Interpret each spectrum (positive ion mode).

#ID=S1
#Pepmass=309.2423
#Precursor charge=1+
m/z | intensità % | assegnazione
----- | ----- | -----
67.055 | 21 | C5H7+
71.086 | 74 | C5H11+
79.054 | 17 | C6H7+
81.070 | 34 | C6H9+
93.070 | 38 | C7H9+
95.086 | 27 | C7H11+
99.081 | 59 | C6H11O+
107.086 | 30 | C8H11+
121.101 | 30 | C9H13+
135.117 | 38 | C10H15+
151.112 | 29 | C10H15O+
161.133 | 19 | C12H17+
179.143 | 100 | C12H19O+
277.216 | 48 | C18H29O2+
-> Tentatively the lipid FA 18:3;O methyl ester (C19H32O3, [M+H]+). Retention time: 381 s.

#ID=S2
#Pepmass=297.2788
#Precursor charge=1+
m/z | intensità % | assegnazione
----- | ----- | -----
57.070 | 64 | C4H9+
69.070 | 100 | C5H9+
71.086 | 54 | C5H11+
81.070 | 81 | C6H9+
83.086 | 89 | C6H11+
95.086 | 85 | C7H11+
97.101 | 86 | C7H13+
107.086 | 44 | C8H11+
109.101 | 53 | C8H13+
121.101 | 84 | C9H13+
135.117 | 84 | C10H15+
149.133 | 59 | C11H17+
247.242 | 87 | C18H31+
265.253 | 57 | C18H33O+
-> Tentatively the lipid FA 18:1 methyl ester (C19H36O2, [M+H]+). Retention time: 405 s.

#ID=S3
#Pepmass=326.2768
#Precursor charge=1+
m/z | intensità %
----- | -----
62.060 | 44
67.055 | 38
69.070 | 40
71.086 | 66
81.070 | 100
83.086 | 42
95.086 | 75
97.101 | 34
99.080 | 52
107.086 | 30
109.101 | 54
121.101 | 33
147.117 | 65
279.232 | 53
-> By mass alone: 121.101 C9H13+, 109.101 C8H13+, 107.086 C8H11+, 99.080 C6H11O+, 97.101 C7H13+, 95.086 C7H11+, 83.086 C6H11+, 81.070 C6H9+, 71.086 C5H11+, 69.070 C5H9+, 67.055 C5H7+, 62.060 C2H8NO+. Retention time: 406 s.

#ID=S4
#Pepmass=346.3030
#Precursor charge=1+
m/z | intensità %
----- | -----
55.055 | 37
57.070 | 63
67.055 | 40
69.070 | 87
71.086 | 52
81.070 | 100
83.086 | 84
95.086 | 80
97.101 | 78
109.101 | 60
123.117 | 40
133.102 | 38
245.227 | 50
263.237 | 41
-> C20H41O4+; most likely C20H40O4 as [M+H]+. No structure assigned. The selected precursor is its M+1 isotope peak. Retention time: 367 s.

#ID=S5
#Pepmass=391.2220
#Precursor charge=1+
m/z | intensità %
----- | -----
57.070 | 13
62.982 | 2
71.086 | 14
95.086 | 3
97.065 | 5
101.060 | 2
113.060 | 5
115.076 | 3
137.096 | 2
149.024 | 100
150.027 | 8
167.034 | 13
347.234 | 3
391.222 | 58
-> By mass alone: 71.086 C5H11+, 57.070 C4H9+. Formula candidates: C21H31N2O5+, score 0.29; C17H37NaO6P+, score 0.19. Retention time: 434 s.

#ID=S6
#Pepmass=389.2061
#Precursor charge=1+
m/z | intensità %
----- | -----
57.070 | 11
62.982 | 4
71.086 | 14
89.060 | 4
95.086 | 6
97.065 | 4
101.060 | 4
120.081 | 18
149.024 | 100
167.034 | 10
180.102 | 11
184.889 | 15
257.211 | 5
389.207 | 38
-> By mass alone: 120.081 C8H10N+, 95.086 C7H11+, 71.086 C5H11+, 57.070 C4H9+. Formula candidates: C21H29N2O5+, score 0.10. Retention time: 415 s.

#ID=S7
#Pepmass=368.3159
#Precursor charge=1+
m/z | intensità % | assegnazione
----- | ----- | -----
60.045 | 29 | C2H6NO+
67.055 | 11 | C5H7+
69.070 | 25 | C5H9+
81.070 | 22 | C6H9+
83.086 | 19 | C6H11+
85.076 | 20 | 
95.086 | 22 | C7H11+
109.101 | 13 | C8H13+
133.102 | 14 | C10H13+
142.159 | 12 | C9H20N+
147.117 | 11 | C11H15+
209.079 | 15 | 
326.305 | 15 | C20H40NO2+
368.316 | 100 | C22H42NO3+ (precursor)
-> Best ion formula, uncertain: C22H42NO3+. Retention time: 430 s.

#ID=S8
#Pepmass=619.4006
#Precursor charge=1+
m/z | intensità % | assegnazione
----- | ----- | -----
95.085 | 22 | C7H11+
119.086 | 16 | C9H11+
121.101 | 14 | C9H13+
133.102 | 12 | C10H13+
147.044 | 100 | C9H7O2+
165.055 | 41 | C9H9O3+
175.149 | 13 | C13H19+
177.164 | 24 | C13H21+
189.164 | 30 | C14H21+
201.164 | 22 | C15H21+
203.180 | 43 | C15H23+
215.179 | 17 | C16H23+
321.240 | 95 | 
437.342 | 12 | C30H45O2+
-> [M+H]+ of C39H54O6; a weak lead is 3-O-cis-Coumaroylmaslinic acid, CC1(C)CCC2(C(=O)O)CCC3(C)C(=CCC4C5(C)CC(O)C(OC(=O)C=Cc6ccc(O)cc6)C(C)(C)C5CCC43C)C2C1 or something close to it. Retention time: 369 s.
Ranked candidates for C39H54O6 [M+H]+: 3-O-cis-Coumaroylmaslinic acid, CC1(C)CCC2(C(=O)O)CCC3(C)C(=CCC4C5(C)CC(O)C(OC(=O)C=Cc6ccc(O)cc6)C(C)(C)C5CCC43C)C2C1: 0.17; CC1CCC2(C(=O)O)CCC3(C)C(=CCC4C5(C)CC(O)C(OC(=O)C=Cc6ccc(O)cc6)C(C)(C)C5CCC43C)C2C1C: 0.09; not listed: 0.74

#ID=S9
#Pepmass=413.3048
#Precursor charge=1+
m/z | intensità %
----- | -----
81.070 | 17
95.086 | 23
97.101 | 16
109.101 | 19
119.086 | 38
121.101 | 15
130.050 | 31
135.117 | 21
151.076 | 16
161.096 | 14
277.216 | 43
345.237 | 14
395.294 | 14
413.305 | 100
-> Neutral losses: H2O to 395.294. By mass alone: 151.076 C9H11O2+, 135.117 C10H15+, 130.050 C5H8NO3+, 121.101 C9H13+, 119.086 C9H11+, 109.101 C8H13+, 97.101 C7H13+, 95.086 C7H11+, 81.070 C6H9+. Retention time: 376 s.

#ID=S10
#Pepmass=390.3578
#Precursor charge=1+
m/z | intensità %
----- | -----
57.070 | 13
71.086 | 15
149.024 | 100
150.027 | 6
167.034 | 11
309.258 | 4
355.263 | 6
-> The ion is C22H48NO4+. Retention time: 369 s.

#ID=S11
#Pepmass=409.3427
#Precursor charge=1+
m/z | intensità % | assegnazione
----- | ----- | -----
62.982 | 4 | 
69.070 | 3 | 
71.086 | 3 | 
84.081 | 3 | 
98.984 | 6 | 
100.076 | 100 | C5H10NO+
101.079 | 5 | 
102.091 | 17 | C5H12NO+
125.108 | 5 | C7H13N2+
153.102 | 6 | C8H13N2O+
155.010 | 8 | 
183.042 | 6 | 
343.222 | 18 | 
409.343 | 3 | C24H45N2O3+ (precursor)
-> Best ion formula, uncertain: C24H45N2O3+. Retention time: 387 s.

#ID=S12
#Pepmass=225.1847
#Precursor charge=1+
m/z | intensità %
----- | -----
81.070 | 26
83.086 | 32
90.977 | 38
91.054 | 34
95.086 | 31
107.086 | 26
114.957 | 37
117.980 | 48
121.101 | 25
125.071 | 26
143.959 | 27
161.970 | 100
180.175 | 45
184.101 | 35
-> Best ion formula, uncertain: C14H25O2+. Much of the strong signal is not assigned to this ion. Retention time: 368 s.

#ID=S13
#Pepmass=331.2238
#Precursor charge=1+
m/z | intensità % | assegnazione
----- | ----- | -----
62.982 | 13 | 
69.070 | 3 | C5H9+
85.065 | 3 | C5H9O+
89.060 | 16 | 
91.054 | 3 | C7H7+
95.086 | 3 | C7H11+
109.101 | 3 | C8H13+
149.060 | 6 | C9H9O2+
151.097 | 11 | 
155.107 | 2 | C9H15O2+
166.985 | 3 | 
169.086 | 2 | C9H13O3+
326.303 | 3 | 
331.224 | 100 | C19H32NaO3+ (precursor)
-> Tentatively the lipid FA 18:3;O methyl ester (C19H32O3, [M+Na]+). Another ion of the same compound would help confirm this. Retention time: 382 s.

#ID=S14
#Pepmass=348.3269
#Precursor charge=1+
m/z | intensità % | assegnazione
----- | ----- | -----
55.055 | 4 | C4H7+
67.055 | 3 | C5H7+
69.070 | 9 | C5H9+
81.070 | 5 | C6H9+
83.086 | 3 | C6H11+
84.081 | 3 | C5H10N+
86.097 | 19 | C5H12N+
89.060 | 3 | 
95.086 | 4 | C7H11+
112.076 | 12 | C6H10NO+
123.080 | 3 | C8H11O+
152.144 | 3 | C10H18N+
169.086 | 4 | 
348.326 | 100 | C23H42NO+ (precursor)
-> Best ion formula, uncertain: C23H42NO+. A better scan would help confirm this. Retention time: 450 s.

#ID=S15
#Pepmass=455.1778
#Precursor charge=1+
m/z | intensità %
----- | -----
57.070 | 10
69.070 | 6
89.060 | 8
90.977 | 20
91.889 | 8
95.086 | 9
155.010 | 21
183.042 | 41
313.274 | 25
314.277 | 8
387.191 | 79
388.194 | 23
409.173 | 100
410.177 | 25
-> Neutral losses: CH2O2 to 409.173. By mass alone: 95.086 C7H11+, 89.060 C4H9O2+, 69.070 C5H9+, 57.070 C4H9+. Retention time: 404 s.
